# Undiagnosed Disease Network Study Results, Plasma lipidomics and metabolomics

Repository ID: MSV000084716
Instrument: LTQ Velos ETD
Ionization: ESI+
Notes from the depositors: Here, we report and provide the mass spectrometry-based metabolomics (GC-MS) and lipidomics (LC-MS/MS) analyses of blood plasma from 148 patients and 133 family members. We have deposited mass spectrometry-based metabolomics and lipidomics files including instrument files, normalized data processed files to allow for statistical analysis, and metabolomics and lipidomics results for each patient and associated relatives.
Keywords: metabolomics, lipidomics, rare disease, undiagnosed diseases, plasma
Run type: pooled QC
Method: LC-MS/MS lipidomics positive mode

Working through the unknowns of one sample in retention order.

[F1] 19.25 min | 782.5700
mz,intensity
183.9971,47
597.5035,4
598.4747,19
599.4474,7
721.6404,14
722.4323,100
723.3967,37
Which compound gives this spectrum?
Best ion formula, uncertain: C44H81NO8P+. A better scan would help confirm this. Some main peaks are unassigned, so the spectrum may be mixed.

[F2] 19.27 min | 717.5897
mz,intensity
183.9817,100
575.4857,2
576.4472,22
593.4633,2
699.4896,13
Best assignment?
Best ion formula, uncertain: C40H82N2O6P+. A better scan would help confirm this. Some main peaks are unassigned, so the spectrum may be mixed.

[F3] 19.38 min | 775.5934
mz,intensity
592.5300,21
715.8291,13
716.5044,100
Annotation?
Best ion formula, uncertain: C42H84N2O8P+.

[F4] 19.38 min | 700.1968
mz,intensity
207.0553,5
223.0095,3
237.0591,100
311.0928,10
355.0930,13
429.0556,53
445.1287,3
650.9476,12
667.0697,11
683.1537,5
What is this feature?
Reads as siloxane background ion. A better scan would help confirm this.

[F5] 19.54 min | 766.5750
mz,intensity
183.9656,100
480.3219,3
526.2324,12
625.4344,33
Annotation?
Best ion formula, uncertain: C44H81NO7P+. A better scan would help confirm this.

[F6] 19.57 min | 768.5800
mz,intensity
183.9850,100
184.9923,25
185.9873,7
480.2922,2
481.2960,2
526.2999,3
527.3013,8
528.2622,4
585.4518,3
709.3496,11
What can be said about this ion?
Best ion formula, uncertain: C44H81NO7P+. The selected precursor is its M+2 isotope peak.

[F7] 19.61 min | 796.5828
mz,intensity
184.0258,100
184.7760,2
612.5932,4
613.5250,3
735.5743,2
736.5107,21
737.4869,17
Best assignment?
Best ion formula, uncertain: C45H83NO8P+. A better scan would help confirm this.

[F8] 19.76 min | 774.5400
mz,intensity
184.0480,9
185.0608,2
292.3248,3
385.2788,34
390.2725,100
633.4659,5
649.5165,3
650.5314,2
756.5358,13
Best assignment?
Best ion formula, uncertain: C45H77NO7P+. A better scan would help confirm this. Some main peaks are unassigned, so the spectrum may be mixed.
